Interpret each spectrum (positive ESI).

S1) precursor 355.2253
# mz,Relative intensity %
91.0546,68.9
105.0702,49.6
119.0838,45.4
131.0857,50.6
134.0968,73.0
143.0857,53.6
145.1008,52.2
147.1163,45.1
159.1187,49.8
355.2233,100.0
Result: Fragments with one fitting formula: 147.1163 C11H15+, 145.1008 C11H13+, 143.0857 C11H11+, 134.0968 C9H12N+, 131.0857 C10H11+, 105.0702 C8H9+, 91.0546 C7H7+. No confident formula. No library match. Observed at 7.4 min.

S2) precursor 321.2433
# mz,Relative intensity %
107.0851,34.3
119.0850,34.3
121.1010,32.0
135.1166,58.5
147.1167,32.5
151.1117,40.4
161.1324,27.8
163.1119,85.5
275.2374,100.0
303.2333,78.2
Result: Tentatively 12,15-Epoxy-13,14-dimethyloctadeca-12,14,16-trienoic acid, CC=Cc1oc(CCCCCCCCCCC(=O)O)c(C)c1C or a related isomer (C20H32O3, [M+H]+). Estimated probability 0.56. Observed at 6.1 min.
Fragment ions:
107.0851 C8H11+
119.0850 C9H11+
121.1010 C9H13+
135.1166 C10H15+
147.1167 C11H15+
151.1117 C10H15O+
161.1324 C12H17+
163.1119 C11H15O+
275.2374 C19H31O+ loss of CH2O2
Ranked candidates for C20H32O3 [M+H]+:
12,15-Epoxy-13,14-dimethyloctadeca-12,14,16-trienoic acid, CC=Cc1oc(CCCCCCCCCCC(=O)O)c(C)c1C, p=0.56
6-Oxocativic acid, CC1=CC(=O)C2C(C)(C)CCCC2(C)C1CCC(C)CC(=O)O, p=0.06
other, p=0.38

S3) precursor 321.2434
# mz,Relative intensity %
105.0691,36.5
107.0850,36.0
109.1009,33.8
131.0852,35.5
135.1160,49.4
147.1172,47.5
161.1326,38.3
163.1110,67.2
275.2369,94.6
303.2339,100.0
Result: The ion is C20H33O3+. Estimated probability 1.00. Observed at 6.2 min.
Fragment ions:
105.0691 C8H9+
107.0850 C8H11+
109.1009 C8H13+
131.0852 C10H11+
135.1160 C10H15+
147.1172 C11H15+
161.1326 C12H17+
163.1110 C11H15O+
275.2369 C19H31O+ loss of CH2O2

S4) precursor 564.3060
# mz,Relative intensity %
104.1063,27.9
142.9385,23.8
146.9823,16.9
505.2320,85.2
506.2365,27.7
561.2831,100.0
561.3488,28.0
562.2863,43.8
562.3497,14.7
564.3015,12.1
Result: The ion is C28H48NNaO7P+. Observed at 6.2 min.

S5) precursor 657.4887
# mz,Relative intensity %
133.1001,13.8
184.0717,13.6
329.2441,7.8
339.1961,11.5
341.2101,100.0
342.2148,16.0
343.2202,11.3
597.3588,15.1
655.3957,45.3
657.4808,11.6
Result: The ion is C44H65O4+. A better scan would help confirm this. Estimated probability 0.93. Observed at 7.1 min.
Fragment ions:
133.1001 C10H13+
184.0717 C9H12O4+•
339.1961 C22H27O3+
341.2101 C22H29O3+
657.4808 C44H65O4+ (precursor)

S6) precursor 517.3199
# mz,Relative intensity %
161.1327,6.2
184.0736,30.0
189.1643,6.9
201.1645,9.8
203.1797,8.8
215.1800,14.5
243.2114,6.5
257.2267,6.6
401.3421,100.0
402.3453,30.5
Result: Fragments with one fitting formula: 161.1327 C12H17+. No confident formula. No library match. Observed at 6.1 min.

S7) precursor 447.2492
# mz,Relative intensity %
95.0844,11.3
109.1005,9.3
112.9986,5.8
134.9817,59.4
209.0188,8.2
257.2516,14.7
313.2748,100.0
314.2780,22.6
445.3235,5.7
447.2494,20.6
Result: The ion is C20H41NaO7P+. A better scan would help confirm this. Observed at 8.2 min.

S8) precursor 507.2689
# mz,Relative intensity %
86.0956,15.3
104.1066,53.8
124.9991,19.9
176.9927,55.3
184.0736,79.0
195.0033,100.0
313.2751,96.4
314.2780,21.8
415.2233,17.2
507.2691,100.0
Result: Fragments with one fitting formula: 104.1066 C5H14NO+, 86.0956 C5H12N+. No confident formula. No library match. Observed at 7.5 min.

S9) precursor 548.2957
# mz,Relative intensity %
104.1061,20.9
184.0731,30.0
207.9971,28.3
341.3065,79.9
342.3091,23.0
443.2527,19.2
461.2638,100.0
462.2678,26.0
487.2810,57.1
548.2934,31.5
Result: A weak lead: LPS 18:0, C24H48NO9P, [M+Na]+. Estimated probability 0.64. Observed at 7.6 min.
Fragment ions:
104.1061 C5H14NO+
207.9971 C3H8NNaO6P+
487.2810 C23H45NaO7P+ loss of CH3NO2
548.2934 C24H48NNaO9P+ (precursor)

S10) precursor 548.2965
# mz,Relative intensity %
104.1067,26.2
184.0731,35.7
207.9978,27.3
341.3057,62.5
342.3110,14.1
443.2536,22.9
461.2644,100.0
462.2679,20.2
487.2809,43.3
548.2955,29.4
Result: A weak lead: LPS 18:0, C24H48NO9P, [M+Na]+. Estimated probability 0.64. Observed at 7.4 min.
Fragment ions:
104.1067 C5H14NO+
207.9978 C3H8NNaO6P+
341.3057 C21H41O3+
487.2809 C23H45NaO7P+ loss of CH3NO2
548.2955 C24H48NNaO9P+ (precursor)

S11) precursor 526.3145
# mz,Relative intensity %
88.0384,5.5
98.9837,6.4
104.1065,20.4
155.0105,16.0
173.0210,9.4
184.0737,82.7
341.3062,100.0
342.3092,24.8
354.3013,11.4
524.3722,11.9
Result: The ion is C24H49NO9P+. Observed at 7.4 min.

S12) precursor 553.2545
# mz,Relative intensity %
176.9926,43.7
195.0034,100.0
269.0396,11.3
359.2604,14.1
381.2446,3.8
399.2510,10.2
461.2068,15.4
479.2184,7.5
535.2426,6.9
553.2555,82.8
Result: Likely the lipid LPG 20:5 (C26H43O9P, [M+Na]+). Estimated probability 0.82. Observed at 6.8 min.
Fragment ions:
176.9926 C3H7NaO5P+
195.0034 C3H9NaO6P+
535.2426 C26H41NaO8P+ loss of H2O
553.2555 C26H43NaO9P+ (precursor)

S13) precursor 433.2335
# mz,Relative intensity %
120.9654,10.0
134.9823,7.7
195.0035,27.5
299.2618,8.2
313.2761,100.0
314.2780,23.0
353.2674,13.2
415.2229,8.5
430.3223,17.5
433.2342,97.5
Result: The ion is C19H39NaO7P+. Observed at 7.6 min.

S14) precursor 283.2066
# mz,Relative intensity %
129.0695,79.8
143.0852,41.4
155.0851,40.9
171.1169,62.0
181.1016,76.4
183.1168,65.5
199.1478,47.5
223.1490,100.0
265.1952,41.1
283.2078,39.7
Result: The ion is C20H27O+. Estimated probability 1.00. Observed at 6.7 min.
Fragment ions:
129.0695 C10H9+
143.0852 C11H11+
155.0851 C12H11+
171.1169 C13H15+
181.1016 C14H13+
183.1168 C14H15+
199.1478 C15H19+ loss of C5H8O
265.1952 C20H25+ loss of H2O
283.2078 C20H27O+ (precursor)

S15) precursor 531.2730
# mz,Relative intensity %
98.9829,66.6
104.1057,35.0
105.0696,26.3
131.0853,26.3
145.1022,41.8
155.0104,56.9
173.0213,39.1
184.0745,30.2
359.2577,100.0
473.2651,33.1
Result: Fragments with one fitting formula: 131.0853 C10H11+, 105.0696 C8H9+, 104.1057 C5H14NO+. No confident formula. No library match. Observed at 6.8 min.

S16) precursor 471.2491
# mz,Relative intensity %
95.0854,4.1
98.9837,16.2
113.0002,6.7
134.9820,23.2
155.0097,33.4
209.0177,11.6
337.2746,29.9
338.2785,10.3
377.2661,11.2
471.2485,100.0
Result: Tentatively CCCCCC=CCC=CCCCCCCCC(=O)OCC(O)COP(=O)(O)OC or a related isomer (C22H41O7P, [M+Na]+). Likely class: Glycerophospholipids. Estimated probability 0.58. Observed at 7.8 min.
Fragment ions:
95.0854 C7H11+
134.9820 CH5NaO4P+
209.0177 C4H11NaO6P+
337.2746 C21H37O3+
377.2661 C21H38NaO4+ loss of CH3O3P
471.2485 C22H41NaO7P+ (precursor)
Ranked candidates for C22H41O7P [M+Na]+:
CCCCCC=CCC=CCCCCCCCC(=O)OCC(O)COP(=O)(O)OC, p=0.58
CCCCCC=CCC=CCCCCCCCC(=O)OC(CO)COP(=O)(O)OC (in silico), p=0.04
other, p=0.38

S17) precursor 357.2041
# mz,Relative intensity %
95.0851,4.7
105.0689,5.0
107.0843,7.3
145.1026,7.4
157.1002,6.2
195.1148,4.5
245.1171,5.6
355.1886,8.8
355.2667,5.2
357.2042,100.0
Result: Likely formula C20H30O4 ([M+Na]+, ion C20H30NaO4+). Estimated probability 0.97. Observed at 6.2 min.
Fragment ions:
95.0851 C7H11+
105.0689 C8H9+
107.0843 C8H11+
157.1002 C12H13+
245.1171 C15H17O3+
357.2042 C20H30NaO4+ (precursor)
Ranked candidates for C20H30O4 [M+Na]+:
CCC=CCC(O)C=CC(O)C1CC1C1CC=CCCCC(=O)O1, p=0.05
CCC(O)C1CC2OC2C1C=CCC=CCC=CCCCC(=O)O, p=0.05
other, p=0.90

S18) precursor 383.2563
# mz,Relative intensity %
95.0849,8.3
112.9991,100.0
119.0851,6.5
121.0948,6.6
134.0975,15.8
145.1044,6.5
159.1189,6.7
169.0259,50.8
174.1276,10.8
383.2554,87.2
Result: Likely formula C18H39O6P ([M+H]+, ion C18H40O6P+). Estimated probability 0.88. Observed at 7.9 min.
Fragment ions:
95.0849 C7H11+
112.9991 CH6O4P+
119.0851 C9H11+
169.0259 C4H10O5P+
383.2554 C18H40O6P+ (precursor)
Ranked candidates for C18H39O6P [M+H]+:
CCCCCCCCCCCCCCOCC(O)COP(=O)(O)OC (in silico), p=0.19
other, p=0.81

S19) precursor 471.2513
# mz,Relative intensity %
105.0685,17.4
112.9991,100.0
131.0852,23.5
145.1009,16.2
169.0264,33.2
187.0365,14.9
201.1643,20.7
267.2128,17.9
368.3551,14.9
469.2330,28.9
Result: Fragments with one fitting formula: 145.1009 C11H13+, 131.0852 C10H11+. No confident formula. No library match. Observed at 7.3 min.

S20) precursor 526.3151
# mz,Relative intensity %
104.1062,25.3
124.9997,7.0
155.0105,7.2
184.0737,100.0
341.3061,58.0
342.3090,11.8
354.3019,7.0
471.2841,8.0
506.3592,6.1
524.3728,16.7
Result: A weak lead: LPS 18:0, C24H48NO9P, [M+H]+. Estimated probability 0.57. Observed at 7.7 min.
Fragment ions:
104.1062 C5H14NO+
124.9997 C2H6O4P+
155.0105 C3H8O5P+
184.0737 C5H15NO4P+
341.3061 C21H41O3+

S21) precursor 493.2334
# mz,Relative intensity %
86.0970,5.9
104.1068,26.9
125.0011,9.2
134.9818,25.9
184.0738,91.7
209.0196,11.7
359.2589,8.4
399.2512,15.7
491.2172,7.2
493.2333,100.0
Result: Fragments with one fitting formula: 104.1068 C5H14NO+, 86.0970 C5H12N+. No confident formula. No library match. Observed at 7.3 min.

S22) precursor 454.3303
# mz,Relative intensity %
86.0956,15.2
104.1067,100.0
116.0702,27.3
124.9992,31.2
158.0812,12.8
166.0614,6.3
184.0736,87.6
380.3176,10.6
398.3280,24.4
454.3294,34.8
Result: Likely the lipid LPC O-14:0 (C22H48NO6P, [M+H]+). Estimated probability 0.76. Observed at 6.3 min.
Fragment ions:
86.0956 C5H12N+
104.1067 C5H14NO+
116.0702 C5H10NO2+
124.9992 C2H6O4P+
158.0812 C7H12NO3+
166.0614 C5H13NO3P+
184.0736 C5H15NO4P+
454.3294 C22H49NO6P+ (precursor)

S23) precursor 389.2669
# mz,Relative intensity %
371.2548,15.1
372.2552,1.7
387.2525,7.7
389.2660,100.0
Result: Best ion formula, uncertain: C22H38NaO4+. Estimated probability 0.90. Observed at 6.5 min.
Fragment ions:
371.2548 C22H36NaO3+ loss of H2O
389.2660 C22H38NaO4+ (precursor)

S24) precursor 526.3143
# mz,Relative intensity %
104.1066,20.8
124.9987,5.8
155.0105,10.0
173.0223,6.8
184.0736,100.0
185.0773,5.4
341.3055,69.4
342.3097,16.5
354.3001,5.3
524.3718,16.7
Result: A weak lead: LPS 18:0, C24H48NO9P, [M+H]+. Estimated probability 0.58. Observed at 7.7 min.
Fragment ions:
104.1066 C5H14NO+
124.9987 C2H6O4P+
155.0105 C3H8O5P+
184.0736 C5H15NO4P+
341.3055 C21H41O3+
354.3001 C21H40NO3+

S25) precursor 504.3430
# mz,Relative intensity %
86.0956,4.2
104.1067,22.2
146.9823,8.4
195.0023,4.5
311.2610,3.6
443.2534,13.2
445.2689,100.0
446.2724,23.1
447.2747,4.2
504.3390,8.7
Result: A weak lead: LPC O-16:0, C24H52NO6P, [M+Na]+. Estimated probability 0.62. Observed at 6.8 min.
Fragment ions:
86.0956 C5H12N+
104.1067 C5H14NO+
146.9823 C2H5NaO4P+
195.0023 C3H9NaO6P+
445.2689 C21H43NaO6P+ loss of C3H9N
504.3390 C24H52NNaO6P+ (precursor)

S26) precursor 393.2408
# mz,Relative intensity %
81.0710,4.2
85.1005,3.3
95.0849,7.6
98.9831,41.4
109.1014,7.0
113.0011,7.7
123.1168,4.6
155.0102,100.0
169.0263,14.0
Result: The ion is C19H38O6P+. Likely class: Glycerophospholipids. Estimated probability 0.99. Observed at 7.5 min.
Fragment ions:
95.0849 C7H11+
98.9831 H4O4P+
109.1014 C8H13+
123.1168 C9H15+
155.0102 C3H8O5P+
169.0263 C4H10O5P+

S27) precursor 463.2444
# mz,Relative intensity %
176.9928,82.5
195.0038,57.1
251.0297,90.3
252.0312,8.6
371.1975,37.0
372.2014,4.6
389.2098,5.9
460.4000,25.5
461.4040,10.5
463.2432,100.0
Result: The ion is C20H41NaO8P+. Observed at 6.8 min.

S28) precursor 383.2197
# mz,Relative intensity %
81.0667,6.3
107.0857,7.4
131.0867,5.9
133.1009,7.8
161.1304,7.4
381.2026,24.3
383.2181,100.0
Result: The ion is C22H32NaO4+. Observed at 6.6 min.

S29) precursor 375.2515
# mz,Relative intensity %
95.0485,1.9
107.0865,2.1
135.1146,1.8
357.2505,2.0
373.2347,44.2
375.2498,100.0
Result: Best ion formula, uncertain: C21H36NaO4+. Observed at 6.9 min.

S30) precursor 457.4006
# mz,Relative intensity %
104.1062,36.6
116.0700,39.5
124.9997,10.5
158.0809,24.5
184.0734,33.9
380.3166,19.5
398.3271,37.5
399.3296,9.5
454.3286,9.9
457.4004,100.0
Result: Mass differences fit C3H9N to 398.3271. Fragments with one fitting formula: 158.0809 C7H12NO3+, 116.0700 C5H10NO2+, 104.1062 C5H14NO+. Ranked ion formulas (unconfirmed): C26H53N2O4+, score 0.47. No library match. Observed at 6.2 min.

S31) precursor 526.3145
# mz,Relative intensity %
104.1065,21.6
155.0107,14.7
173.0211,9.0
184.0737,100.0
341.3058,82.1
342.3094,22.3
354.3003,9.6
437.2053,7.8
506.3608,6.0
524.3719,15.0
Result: A weak lead: LPS 18:0, C24H48NO9P, [M+H]+. Estimated probability 0.58. Observed at 7.5 min.
Fragment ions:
104.1065 C5H14NO+
155.0107 C3H8O5P+
173.0211 C3H10O6P+
184.0737 C5H15NO4P+
341.3058 C21H41O3+
354.3003 C21H40NO3+

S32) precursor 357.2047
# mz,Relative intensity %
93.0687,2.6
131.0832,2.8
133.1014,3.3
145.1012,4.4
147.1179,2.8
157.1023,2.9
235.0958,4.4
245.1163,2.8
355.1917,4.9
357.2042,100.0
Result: Likely formula C20H30O4 ([M+Na]+, ion C20H30NaO4+). Estimated probability 0.76. Observed at 6.2 min.
Fragment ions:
93.0687 C7H9+
133.1014 C10H13+
145.1012 C11H13+
235.0958 C13H15O4+
245.1163 C15H17O3+
357.2042 C20H30NaO4+ (precursor)

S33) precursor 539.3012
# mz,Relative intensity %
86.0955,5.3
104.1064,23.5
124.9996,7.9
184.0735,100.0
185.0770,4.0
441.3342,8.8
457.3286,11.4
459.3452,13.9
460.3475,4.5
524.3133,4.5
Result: Fragments with one fitting formula: 104.1064 C5H14NO+, 86.0955 C5H12N+. No confident formula. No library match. Observed at 6.3 min.

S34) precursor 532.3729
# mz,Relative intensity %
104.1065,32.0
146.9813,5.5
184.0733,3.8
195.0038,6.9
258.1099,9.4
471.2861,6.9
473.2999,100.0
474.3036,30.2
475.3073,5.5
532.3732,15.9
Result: Likely the lipid LPC O-18:0 (C26H56NO6P, [M+Na]+). Estimated probability 0.79. Observed at 7.6 min.
Fragment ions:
104.1065 C5H14NO+
146.9813 C2H5NaO4P+
473.2999 C23H47NaO6P+ loss of C3H9N
532.3732 C26H56NNaO6P+ (precursor)

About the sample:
Species: Kyphosus hawaiiensis
Instrument: maXis
Preparation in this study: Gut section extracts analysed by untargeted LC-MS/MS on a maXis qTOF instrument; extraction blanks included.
Sample: setting: wild-caught; treatment: wild diet; material: gut (foregut or midgut)
Dataset: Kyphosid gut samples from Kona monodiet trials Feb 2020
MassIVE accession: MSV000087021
